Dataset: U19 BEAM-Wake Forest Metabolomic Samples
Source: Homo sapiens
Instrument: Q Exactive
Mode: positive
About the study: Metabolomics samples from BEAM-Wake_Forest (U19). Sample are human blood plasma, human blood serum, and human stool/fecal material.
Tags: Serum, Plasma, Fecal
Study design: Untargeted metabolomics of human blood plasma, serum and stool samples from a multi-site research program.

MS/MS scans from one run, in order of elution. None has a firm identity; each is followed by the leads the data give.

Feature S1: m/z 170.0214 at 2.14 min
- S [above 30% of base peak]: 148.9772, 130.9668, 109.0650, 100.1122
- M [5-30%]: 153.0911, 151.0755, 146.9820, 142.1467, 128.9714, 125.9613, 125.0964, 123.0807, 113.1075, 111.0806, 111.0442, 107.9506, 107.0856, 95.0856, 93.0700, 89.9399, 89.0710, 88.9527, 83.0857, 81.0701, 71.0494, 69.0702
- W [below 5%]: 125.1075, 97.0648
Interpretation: No confident formula. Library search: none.

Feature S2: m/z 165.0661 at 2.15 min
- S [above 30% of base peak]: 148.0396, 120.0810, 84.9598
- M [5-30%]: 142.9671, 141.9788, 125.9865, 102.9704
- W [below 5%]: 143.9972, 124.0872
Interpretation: Neutral losses: NH3 to 148.0396. No confident formula. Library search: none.

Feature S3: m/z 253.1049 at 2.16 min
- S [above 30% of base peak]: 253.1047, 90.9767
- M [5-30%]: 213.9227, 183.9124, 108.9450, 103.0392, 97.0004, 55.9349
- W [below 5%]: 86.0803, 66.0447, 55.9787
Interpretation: Composition C11H18NaO5+; not identified further. Another ion of the same compound would help confirm this.

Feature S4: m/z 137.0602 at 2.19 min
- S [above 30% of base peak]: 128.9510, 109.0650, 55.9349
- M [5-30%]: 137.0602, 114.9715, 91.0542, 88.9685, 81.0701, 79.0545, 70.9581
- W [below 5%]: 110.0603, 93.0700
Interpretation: Composition C8H9O2+; not identified further. Some main peaks are unassigned, so the spectrum may be mixed.

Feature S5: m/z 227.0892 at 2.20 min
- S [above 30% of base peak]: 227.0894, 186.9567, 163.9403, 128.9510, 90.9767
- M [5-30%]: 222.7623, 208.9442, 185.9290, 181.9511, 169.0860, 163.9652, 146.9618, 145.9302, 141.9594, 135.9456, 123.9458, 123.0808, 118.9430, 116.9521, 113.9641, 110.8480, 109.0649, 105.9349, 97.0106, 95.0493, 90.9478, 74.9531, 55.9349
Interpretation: Likely inorganic or metal-containing ion.

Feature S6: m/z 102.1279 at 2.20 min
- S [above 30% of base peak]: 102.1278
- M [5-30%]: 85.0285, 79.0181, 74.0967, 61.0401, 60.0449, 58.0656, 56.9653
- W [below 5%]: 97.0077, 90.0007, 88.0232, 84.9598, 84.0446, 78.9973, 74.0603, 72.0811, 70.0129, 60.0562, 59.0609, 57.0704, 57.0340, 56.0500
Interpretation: C6H16N+; most likely C6H15N as [M+H]+. No structure assigned.

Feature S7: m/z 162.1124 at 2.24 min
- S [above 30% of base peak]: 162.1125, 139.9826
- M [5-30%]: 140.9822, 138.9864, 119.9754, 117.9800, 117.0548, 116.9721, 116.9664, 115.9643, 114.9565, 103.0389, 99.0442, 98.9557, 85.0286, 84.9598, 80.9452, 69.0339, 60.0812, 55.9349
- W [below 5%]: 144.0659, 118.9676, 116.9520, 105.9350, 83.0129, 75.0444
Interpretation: Composition C7H16NO3+; not identified further. Some main peaks are unassigned, so the spectrum may be mixed.

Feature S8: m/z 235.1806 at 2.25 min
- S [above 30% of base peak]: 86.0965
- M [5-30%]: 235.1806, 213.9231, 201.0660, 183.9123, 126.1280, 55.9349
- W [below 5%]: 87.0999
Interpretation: C14H23N2O+; most likely C14H22N2O as [M+H]+. No structure assigned. A better scan would help confirm this.
Fragment ions: m/z 86.0965 C5H12N+ (C9H11NO lost); m/z 126.1280 C8H16N+ (C6H7NO lost); m/z 235.1806 C14H23N2O+ precursor

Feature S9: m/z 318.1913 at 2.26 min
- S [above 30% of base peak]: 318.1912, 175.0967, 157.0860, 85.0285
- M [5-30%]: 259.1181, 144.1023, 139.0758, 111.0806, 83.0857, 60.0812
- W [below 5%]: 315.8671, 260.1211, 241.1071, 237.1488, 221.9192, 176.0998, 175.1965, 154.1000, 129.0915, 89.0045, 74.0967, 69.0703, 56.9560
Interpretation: Tentatively the lipid CAR 8:1;O2 (C15H27NO6, [M+H]+).
Fragment ions: m/z 60.0812 C3H10N+; m/z 69.0703 C5H9+; m/z 74.0967 C4H12N+; m/z 83.0857 C6H11+; m/z 85.0285 C4H5O2+; m/z 111.0806 C7H11O+; m/z 129.0915 C7H13O2+ (C8H15NO4 lost); m/z 139.0758 C8H11O2+ (C7H17NO4 lost); m/z 144.1023 C7H14NO2+ (C8H14O4 lost); m/z 157.0860 C8H13O3+ (C7H15NO3 lost); m/z 175.0967 C8H15O4+ (C7H13NO2 lost); m/z 237.1488 C14H21O3+ (CH7NO3 lost); m/z 241.1071 C12H17O5+ (C3H11NO lost); m/z 259.1181 C12H19O6+ (C3H9N lost); m/z 318.1912 C15H28NO6+ precursor

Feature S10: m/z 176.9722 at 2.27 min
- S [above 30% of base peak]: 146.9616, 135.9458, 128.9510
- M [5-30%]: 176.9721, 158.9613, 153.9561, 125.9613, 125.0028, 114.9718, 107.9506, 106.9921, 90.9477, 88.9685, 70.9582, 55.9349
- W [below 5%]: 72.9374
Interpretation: Likely inorganic or metal-containing ion.

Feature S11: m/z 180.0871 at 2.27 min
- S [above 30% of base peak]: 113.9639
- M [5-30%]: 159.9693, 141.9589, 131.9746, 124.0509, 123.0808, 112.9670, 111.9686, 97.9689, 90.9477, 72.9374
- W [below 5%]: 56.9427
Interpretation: Likely inorganic or metal-containing ion.

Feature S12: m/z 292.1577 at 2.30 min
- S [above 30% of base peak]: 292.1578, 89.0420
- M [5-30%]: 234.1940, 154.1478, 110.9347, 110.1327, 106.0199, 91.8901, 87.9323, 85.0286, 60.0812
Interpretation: Tentative composition C13H26NO4S+. A better scan would help confirm this.
Fragment ions: m/z 60.0812 C3H10N+; m/z 85.0286 C4H5O2+; m/z 89.0420 C4H9S+; m/z 292.1578 C13H26NO4S+ precursor

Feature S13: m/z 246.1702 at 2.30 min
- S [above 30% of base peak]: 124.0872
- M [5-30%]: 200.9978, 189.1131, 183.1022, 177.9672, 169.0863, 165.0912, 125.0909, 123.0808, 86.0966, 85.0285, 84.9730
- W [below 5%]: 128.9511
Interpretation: Composition C12H24NO4+; not identified further. A better scan would help confirm this.

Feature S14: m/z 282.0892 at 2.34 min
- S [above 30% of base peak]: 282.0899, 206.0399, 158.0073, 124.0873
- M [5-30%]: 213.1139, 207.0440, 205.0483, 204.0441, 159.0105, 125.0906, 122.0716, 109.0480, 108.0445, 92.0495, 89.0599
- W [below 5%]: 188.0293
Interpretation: Low-mass fragments fit 124.0873 C6H10N3+, 122.0716 C6H8N3+, 108.0445 C6H6NO+, 92.0495 C6H6N+, 89.0599 C4H9O2+. No confident formula. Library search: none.

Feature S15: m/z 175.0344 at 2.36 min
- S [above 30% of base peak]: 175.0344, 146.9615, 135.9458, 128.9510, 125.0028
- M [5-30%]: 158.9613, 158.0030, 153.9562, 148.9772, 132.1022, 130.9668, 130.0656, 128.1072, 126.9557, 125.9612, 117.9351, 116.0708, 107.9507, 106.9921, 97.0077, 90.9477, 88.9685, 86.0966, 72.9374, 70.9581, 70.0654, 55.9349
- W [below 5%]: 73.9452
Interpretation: Likely inorganic or metal-containing ion.

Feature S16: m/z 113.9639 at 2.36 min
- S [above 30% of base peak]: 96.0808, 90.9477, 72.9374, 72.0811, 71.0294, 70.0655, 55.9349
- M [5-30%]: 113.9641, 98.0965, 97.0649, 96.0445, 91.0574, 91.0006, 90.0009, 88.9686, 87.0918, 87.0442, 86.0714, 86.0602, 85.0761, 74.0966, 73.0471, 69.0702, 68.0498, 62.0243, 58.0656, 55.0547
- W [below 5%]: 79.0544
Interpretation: Reads as iron adduct ion (FeC2H4NO+). A better scan would help confirm this.

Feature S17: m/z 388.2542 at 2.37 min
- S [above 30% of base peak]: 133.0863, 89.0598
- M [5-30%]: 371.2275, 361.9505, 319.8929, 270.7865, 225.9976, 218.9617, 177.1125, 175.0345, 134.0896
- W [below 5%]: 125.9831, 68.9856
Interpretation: Likely Octaethylene glycol, OCCOCCOCCOCCOCCOCCOCCOCCO (C16H34O9, [M+NH4]+).
Fragment ions: m/z 89.0598 C4H9O2+ (piece *CCOCCO); m/z 133.0863 C6H13O3+ (piece *CCOCCOCCO); m/z 177.1125 C8H17O4+ (piece *CCOCCOCCOCCO); m/z 371.2275 C16H35O9+ (NH3 lost)
Ranked candidates for C16H34O9 [M+NH4]+: Octaethylene glycol, OCCOCCOCCOCCOCCOCCOCCOCCO: 0.73; none of these: 0.27

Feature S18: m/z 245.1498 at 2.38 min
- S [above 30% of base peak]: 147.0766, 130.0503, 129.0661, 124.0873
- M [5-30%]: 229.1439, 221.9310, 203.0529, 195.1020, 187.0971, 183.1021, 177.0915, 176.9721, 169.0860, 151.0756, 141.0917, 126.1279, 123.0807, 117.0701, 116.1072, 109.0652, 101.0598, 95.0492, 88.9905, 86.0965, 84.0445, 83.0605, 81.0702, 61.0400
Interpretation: Likely hexanoylglutamine, CCCCCC(=O)NC(CCC(N)=O)C(=O)O or a close isomer (C11H20N2O4, [M+H]+).
Fragment ions: m/z 81.0702 C6H9+ (C5H12N2O4 lost); m/z 83.0605 C4H7N2+ (C7H14O4 lost); m/z 84.0445 C4H6NO+ (C7H15NO3 lost); m/z 86.0965 C5H12N+ (C6H9NO4 lost); m/z 95.0492 C6H7O+ (C5H14N2O3 lost); m/z 101.0598 C5H9O2+ (C6H12N2O2 lost); m/z 109.0652 C7H9O+ (C4H12N2O3 lost); m/z 116.1072 C6H14NO+ (C5H7NO3 lost); m/z 117.0701 C9H9+ (C2H12N2O4 lost); m/z 123.0807 C8H11O+ (C3H10N2O3 lost); m/z 126.1279 C8H16N+ (C3H5NO4 lost); m/z 129.0661 C5H9N2O2+ (C6H12O2 lost); m/z 130.0503 C5H8NO3+ (C6H13NO lost); m/z 141.0917 C8H13O2+ (C3H8N2O2 lost); m/z 147.0766 C5H11N2O3+ (C6H10O lost); m/z 151.0756 C9H11O2+ (C2H10N2O2 lost); m/z 169.0860 C9H13O3+ (C2H8N2O lost); m/z 183.1021 C10H15O3+ (CH6N2O lost); m/z 187.0971 C9H15O4+ (C2H6N2 lost)
Ranked candidates for C11H20N2O4 [M+H]+: hexanoylglutamine, CCCCCC(=O)NC(CCC(N)=O)C(=O)O: 0.28; isocaproylglutamine, CC(C)CCC(=O)NC(CCC(N)=O)C(=O)O: 0.21; none of these: 0.51

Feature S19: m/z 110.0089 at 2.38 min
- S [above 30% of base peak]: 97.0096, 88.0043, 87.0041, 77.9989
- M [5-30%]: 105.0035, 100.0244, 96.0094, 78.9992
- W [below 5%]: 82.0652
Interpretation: Reads as magnesium adduct ion (MgC3H4NO2+). A better scan would help confirm this.
